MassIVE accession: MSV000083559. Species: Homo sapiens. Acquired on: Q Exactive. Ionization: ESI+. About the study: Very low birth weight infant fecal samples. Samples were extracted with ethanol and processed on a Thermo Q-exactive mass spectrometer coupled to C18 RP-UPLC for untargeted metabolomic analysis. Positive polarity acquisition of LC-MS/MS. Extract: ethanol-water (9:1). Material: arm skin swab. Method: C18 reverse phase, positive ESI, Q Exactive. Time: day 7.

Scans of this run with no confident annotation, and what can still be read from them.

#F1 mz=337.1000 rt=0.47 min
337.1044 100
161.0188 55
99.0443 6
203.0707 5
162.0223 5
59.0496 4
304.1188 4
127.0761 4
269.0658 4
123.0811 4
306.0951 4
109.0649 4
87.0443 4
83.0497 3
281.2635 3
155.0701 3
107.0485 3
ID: Low-mass fragments fit 87.0443 C4H7O2+, 59.0496 C3H7O+. Ranked ion formulas (unconfirmed): C13H18N2NaO7+, score 0.09.

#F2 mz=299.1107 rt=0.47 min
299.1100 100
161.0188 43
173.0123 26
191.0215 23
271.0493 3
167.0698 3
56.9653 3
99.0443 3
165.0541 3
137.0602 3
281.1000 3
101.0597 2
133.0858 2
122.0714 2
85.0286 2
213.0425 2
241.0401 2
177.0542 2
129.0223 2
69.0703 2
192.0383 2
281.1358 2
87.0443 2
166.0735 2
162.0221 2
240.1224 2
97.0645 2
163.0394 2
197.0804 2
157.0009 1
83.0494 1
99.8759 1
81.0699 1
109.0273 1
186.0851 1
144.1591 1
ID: Ion formula probably C12H20NaO7+. This ion alone may not settle the call.

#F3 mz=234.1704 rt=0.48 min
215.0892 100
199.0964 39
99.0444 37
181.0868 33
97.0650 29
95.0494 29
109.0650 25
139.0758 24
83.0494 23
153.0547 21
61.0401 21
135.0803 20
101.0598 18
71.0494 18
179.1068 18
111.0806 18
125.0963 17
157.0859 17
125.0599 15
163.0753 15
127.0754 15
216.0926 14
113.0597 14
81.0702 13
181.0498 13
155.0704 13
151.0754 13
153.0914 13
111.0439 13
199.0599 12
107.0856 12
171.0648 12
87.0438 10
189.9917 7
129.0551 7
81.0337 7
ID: Ion C11H24NO4+, likely [M+NH4]+ of C11H20O4; structure open.
Peak formulas, by exact mass: 71.0494 C4H7O+ | 81.0337 C5H5O+ | 81.0702 C6H9+ | 83.0494 C5H7O+ | 87.0438 C4H7O2+ | 95.0494 C6H7O+ | 97.0650 C6H9O+ | 99.0444 C5H7O2+ | 101.0598 C5H9O2+ | 107.0856 C8H11+ | 109.0650 C7H9O+ | 111.0439 C6H7O2+ | 111.0806 C7H11O+ | 113.0597 C6H9O2+ | 125.0599 C7H9O2+ | 127.0754 C7H11O2+ | 139.0758 C8H11O2+ | 153.0914 C9H13O2+ | 157.0859 C8H13O3+

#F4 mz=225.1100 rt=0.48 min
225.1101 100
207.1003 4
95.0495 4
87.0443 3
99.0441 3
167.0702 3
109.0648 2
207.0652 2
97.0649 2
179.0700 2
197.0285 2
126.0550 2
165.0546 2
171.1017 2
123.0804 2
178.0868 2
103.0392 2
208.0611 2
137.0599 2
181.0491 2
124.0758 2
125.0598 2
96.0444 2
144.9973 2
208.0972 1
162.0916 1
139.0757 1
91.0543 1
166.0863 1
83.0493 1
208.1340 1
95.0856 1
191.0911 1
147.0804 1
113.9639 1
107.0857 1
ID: Ion C10H18NaO4+, likely [M+Na]+ of C10H18O4; structure open. This scan alone may not settle the call.
Peak formulas, by exact mass: 83.0493 C5H7O+ | 87.0443 C4H7O2+ | 91.0543 C7H7+ | 95.0495 C6H7O+ | 95.0856 C7H11+ | 97.0649 C6H9O+ | 99.0441 C5H7O2+ | 103.0392 C4H7O3+ | 107.0857 C8H11+ | 109.0648 C7H9O+ | 125.0598 C7H9O2+ | 137.0599 C8H9O2+ | 139.0757 C8H11O2+ | 147.0804 C10H11O+ | 171.1017 C9H15O3+ | 181.0491 C7H10NaO4+ | 207.1003 C10H16NaO3+ | 225.1101 precursor

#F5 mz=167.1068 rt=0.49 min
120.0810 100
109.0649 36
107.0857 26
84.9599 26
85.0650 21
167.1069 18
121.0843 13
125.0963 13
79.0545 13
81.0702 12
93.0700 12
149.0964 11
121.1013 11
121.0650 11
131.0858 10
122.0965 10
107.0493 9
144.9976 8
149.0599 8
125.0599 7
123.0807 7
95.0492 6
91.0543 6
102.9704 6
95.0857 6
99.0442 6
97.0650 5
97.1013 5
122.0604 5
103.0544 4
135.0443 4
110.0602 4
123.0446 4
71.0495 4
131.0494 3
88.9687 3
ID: Losses from the precursor: 2 H2O to 131.0858, C2H6O to 121.0650, C2H4O2 to 107.0857. Low-mass fragments fit 120.0810 C8H10N+, 107.0857 C8H11+, 95.0857 C7H11+, 93.0700 C7H9+, 81.0702 C6H9+, 79.0545 C6H7+.

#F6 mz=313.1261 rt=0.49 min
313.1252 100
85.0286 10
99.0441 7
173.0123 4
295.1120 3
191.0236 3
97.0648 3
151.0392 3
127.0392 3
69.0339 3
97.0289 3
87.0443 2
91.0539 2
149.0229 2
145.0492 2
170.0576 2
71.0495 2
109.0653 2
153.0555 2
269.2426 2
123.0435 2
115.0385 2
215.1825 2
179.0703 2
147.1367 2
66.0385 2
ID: Low-mass fragments fit 147.1367 C8H19O2+, 87.0443 C4H7O2+, 85.0286 C4H5O2+.

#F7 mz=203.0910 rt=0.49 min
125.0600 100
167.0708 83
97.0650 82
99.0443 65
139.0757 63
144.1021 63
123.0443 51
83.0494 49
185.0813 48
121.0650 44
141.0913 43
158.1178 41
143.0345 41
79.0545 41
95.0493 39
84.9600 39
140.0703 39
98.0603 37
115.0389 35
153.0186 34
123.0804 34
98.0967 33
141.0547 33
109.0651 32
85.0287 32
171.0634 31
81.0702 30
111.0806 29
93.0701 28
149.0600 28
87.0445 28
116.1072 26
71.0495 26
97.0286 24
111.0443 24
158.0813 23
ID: Ion formula probably C9H15O5+.
Peak formulas, by exact mass: 71.0495 C4H7O+ | 79.0545 C6H7+ | 81.0702 C6H9+ | 83.0494 C5H7O+ | 85.0287 C4H5O2+ | 87.0445 C4H7O2+ | 93.0701 C7H9+ | 95.0493 C6H7O+ | 97.0286 C5H5O2+ | 97.0650 C6H9O+ | 99.0443 C5H7O2+ | 109.0651 C7H9O+ | 111.0443 C6H7O2+ | 111.0806 C7H11O+ | 115.0389 C5H7O3+ | 121.0650 C8H9O+ | 123.0443 C7H7O2+ | 125.0600 C7H9O2+ | 139.0757 C8H11O2+ | 141.0547 C7H9O3+ | 141.0913 C8H13O2+ | 143.0345 C6H7O4+ | 149.0600 C9H9O2+ | 167.0708 C9H11O3+ | 185.0813 C9H13O4+

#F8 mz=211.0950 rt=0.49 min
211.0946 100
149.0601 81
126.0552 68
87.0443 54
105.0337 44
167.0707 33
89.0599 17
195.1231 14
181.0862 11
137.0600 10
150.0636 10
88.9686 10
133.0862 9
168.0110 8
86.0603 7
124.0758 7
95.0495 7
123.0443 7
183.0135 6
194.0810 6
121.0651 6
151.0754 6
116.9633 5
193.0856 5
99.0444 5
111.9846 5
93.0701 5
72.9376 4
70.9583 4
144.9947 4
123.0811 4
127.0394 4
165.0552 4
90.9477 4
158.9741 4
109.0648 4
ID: Losses from the precursor: CH2O to 181.0862. Low-mass fragments fit 93.0701 C7H9+, 89.0599 C4H9O2+, 87.0443 C4H7O2+, 86.0603 C4H8NO+.

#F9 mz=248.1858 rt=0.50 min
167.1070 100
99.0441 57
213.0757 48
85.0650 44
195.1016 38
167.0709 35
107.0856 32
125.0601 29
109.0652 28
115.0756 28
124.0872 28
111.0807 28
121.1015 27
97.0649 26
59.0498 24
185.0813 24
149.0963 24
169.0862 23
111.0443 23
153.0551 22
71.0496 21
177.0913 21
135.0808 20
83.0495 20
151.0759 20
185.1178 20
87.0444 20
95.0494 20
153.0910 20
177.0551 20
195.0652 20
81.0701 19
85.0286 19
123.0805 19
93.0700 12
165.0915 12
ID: Ion C12H26NO4+, likely [M+NH4]+ of C12H22O4; structure open.
Peak formulas, by exact mass: 59.0498 C3H7O+ | 71.0496 C4H7O+ | 81.0701 C6H9+ | 83.0495 C5H7O+ | 85.0286 C4H5O2+ | 85.0650 C5H9O+ | 87.0444 C4H7O2+ | 93.0700 C7H9+ | 95.0494 C6H7O+ | 97.0649 C6H9O+ | 99.0441 C5H7O2+ | 107.0856 C8H11+ | 109.0652 C7H9O+ | 111.0443 C6H7O2+ | 111.0807 C7H11O+ | 115.0756 C6H11O2+ | 125.0601 C7H9O2+ | 153.0910 C9H13O2+ | 167.1070 C10H15O2+ | 185.1178 C10H17O3+

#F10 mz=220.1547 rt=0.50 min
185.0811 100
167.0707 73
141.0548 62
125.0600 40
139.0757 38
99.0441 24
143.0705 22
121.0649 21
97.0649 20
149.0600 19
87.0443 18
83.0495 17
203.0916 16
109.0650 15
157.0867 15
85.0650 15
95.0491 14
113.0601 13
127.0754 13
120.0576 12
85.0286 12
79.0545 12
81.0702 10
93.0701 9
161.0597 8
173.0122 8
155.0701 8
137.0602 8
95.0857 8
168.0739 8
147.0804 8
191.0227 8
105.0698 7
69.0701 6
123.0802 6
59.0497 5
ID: Ion C10H22NO4+, likely [M+NH4]+ of C10H18O4; structure open. This scan alone may not settle the call.
Peak formulas, by exact mass: 59.0497 C3H7O+ | 69.0701 C5H9+ | 79.0545 C6H7+ | 81.0702 C6H9+ | 83.0495 C5H7O+ | 85.0286 C4H5O2+ | 85.0650 C5H9O+ | 87.0443 C4H7O2+ | 93.0701 C7H9+ | 95.0491 C6H7O+ | 95.0857 C7H11+ | 97.0649 C6H9O+ | 99.0441 C5H7O2+ | 105.0698 C8H9+ | 109.0650 C7H9O+ | 113.0601 C6H9O2+ | 121.0649 C8H9O+ | 125.0600 C7H9O2+ | 127.0754 C7H11O2+ | 139.0757 C8H11O2+ | 143.0705 C7H11O3+ | 157.0867 C8H13O3+

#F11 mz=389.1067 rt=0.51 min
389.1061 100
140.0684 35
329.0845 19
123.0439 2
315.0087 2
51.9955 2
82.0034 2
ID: Ion formula probably C14H22NaO11+. This ion alone may not settle the call.

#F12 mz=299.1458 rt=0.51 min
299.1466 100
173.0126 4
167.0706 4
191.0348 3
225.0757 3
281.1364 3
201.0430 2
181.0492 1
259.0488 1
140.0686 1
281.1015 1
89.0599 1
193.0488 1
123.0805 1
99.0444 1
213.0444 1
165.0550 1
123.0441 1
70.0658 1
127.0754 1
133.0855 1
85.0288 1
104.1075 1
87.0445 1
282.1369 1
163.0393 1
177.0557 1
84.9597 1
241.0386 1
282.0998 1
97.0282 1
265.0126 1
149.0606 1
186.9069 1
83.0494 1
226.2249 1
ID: Losses from the precursor: H2O to 281.1364. Low-mass fragments fit 104.1075 C5H14NO+, 89.0599 C4H9O2+, 87.0445 C4H7O2+, 85.0288 C4H5O2+, 70.0658 C4H8N+.

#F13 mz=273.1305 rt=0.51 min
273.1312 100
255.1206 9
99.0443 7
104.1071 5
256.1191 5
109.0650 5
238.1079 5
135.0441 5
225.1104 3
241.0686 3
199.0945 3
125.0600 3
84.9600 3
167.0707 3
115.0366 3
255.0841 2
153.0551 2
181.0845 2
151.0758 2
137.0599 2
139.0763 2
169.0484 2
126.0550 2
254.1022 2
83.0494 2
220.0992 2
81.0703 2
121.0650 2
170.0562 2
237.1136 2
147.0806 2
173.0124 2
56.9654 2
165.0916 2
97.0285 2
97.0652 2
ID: Ion C11H22NaO6+, likely [M+Na]+ of C11H22O6; structure open. This scan alone may not settle the call.
Peak formulas, by exact mass: 81.0703 C6H9+ | 83.0494 C5H7O+ | 97.0285 C5H5O2+ | 97.0652 C6H9O+ | 99.0443 C5H7O2+ | 109.0650 C7H9O+ | 115.0366 C3H8NaO3+ | 121.0650 C8H9O+ | 125.0600 C7H9O2+ | 135.0441 C8H7O2+ | 137.0599 C8H9O2+ | 139.0763 C8H11O2+ | 147.0806 C10H11O+ | 151.0758 C9H11O2+ | 153.0551 C8H9O3+ | 165.0916 C10H13O2+ | 167.0707 C9H11O3+ | 199.0945 C8H16NaO4+ | 225.1104 C10H18NaO4+ | 255.1206 C11H20NaO5+ | 273.1312 precursor

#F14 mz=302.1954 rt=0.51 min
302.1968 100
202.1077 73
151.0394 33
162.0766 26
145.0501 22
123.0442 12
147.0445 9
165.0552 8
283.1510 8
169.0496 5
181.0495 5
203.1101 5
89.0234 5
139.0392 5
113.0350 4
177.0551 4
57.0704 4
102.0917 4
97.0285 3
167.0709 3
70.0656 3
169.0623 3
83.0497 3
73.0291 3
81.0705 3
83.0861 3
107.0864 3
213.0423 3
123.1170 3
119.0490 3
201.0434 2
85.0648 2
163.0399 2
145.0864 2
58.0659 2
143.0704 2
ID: Ion formula probably C15H28NO5+.
Peak formulas, by exact mass: 57.0704 C4H9+ | 70.0656 C4H8N+ | 73.0291 C3H5O2+ | 81.0705 C6H9+ | 83.0497 C5H7O+ | 89.0234 C3H5O3+ | 97.0285 C5H5O2+ | 102.0917 C5H12NO+ | 123.0442 C7H7O2+ | 139.0392 C7H7O3+ | 145.0501 C6H9O4+ | 147.0445 C9H7O2+ | 151.0394 C8H7O3+ | 162.0766 C6H12NO4+ | 165.0552 C9H9O3+ | 202.1077 C9H16NO4+ | 302.1968 precursor
Ranked candidates for C15H27NO5 [M+H]+: CC1(C)CC(O)CC(C)(C)N1CCOC(=O)CCC(=O)O (0.22) | CC1(C)CC(O)CC(C)(C)N1CCOC(=O)CCOC=O (0.08) | none of these (0.70)

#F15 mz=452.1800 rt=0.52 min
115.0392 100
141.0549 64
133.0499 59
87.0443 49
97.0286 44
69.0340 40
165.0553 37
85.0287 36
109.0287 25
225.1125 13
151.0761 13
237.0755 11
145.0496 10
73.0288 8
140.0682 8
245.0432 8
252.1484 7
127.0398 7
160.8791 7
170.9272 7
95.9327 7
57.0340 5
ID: [M+NH4]+ of C18H26O12; a weak lead is COc1cc(OC2OC(COC3OCC(O)(CO)C3O)C(O)C(O)C2O)ccc1O or something close to it.
Peak formulas, by exact mass: 57.0340 C3H5O+ | 69.0340 C4H5O+ | 73.0288 C3H5O2+ | 85.0287 C4H5O2+ | 87.0443 C4H7O2+ | 97.0286 C5H5O2+ | 109.0287 C6H5O2+ | 115.0392 C5H7O3+ | 127.0398 C6H7O3+ | 133.0499 C5H9O4+ | 141.0549 C7H9O3+ | 145.0496 C6H9O4+ | 151.0761 C9H11O2+ | 165.0553 C9H9O3+ | 225.1125 C12H17O4+ | 237.0755 C12H13O5+ | 245.0432 C13H9O5+
Ranked candidates for C18H26O12 [M+NH4]+: COc1cc(OC2OC(COC3OCC(O)(CO)C3O)C(O)C(O)C2O)ccc1O (0.32) | COc1cc(OC2OC(CO)C(O)C(O)C2OC2OCC(O)(CO)C2O)ccc1O (0.05) | none of these (0.63)

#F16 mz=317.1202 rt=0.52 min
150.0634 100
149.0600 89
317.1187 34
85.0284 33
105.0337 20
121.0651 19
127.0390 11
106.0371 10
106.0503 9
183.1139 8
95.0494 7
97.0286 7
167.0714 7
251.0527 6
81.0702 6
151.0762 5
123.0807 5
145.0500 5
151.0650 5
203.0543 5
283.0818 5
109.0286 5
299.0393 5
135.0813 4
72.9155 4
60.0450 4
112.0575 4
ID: Ion C12H22NaO8+, likely [M+Na]+ of C12H22O8; structure open. This scan alone may not settle the call.
Peak formulas, by exact mass: 81.0702 C6H9+ | 85.0284 C4H5O2+ | 95.0494 C6H7O+ | 97.0286 C5H5O2+ | 105.0337 C7H5O+ | 109.0286 C6H5O2+ | 121.0651 C8H9O+ | 127.0390 C6H7O3+ | 145.0500 C6H9O4+ | 149.0600 C9H9O2+ | 151.0762 C9H11O2+ | 167.0714 C9H11O3+ | 317.1187 precursor
